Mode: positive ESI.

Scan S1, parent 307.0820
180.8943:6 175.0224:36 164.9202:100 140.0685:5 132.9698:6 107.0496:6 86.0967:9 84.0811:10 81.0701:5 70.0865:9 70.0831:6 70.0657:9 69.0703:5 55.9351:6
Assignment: By mass alone: 86.0967 C5H12N+, 84.0811 C5H10N+, 70.0657 C4H8N+. RT = 0.6 min

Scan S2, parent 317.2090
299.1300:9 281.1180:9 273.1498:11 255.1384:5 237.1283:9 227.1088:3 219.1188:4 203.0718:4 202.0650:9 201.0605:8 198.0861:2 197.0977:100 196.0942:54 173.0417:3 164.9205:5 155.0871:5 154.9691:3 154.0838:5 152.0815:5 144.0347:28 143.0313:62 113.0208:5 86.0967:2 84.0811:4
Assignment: Tentative composition C15H29N2O5+. A better scan would help confirm this. RT = 0.6 min

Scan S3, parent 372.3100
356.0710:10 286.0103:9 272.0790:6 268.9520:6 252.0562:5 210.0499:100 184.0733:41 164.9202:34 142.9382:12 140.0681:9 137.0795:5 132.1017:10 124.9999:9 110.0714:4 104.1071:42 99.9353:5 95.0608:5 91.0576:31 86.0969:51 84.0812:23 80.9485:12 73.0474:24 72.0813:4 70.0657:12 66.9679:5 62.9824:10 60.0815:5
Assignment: By mass alone: 104.1071 C5H14NO+, 86.0969 C5H12N+, 84.0812 C5H10N+, 70.0657 C4H8N+, 60.0815 C3H10N+. RT = 0.6 min

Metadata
Organism or sample type: Papio
MS platform: Q Exactive
Preparation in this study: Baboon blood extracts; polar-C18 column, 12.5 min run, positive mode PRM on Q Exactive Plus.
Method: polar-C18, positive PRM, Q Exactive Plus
Material: blood
Study: Massive UTEP BB Pos PRM 04192019
Repository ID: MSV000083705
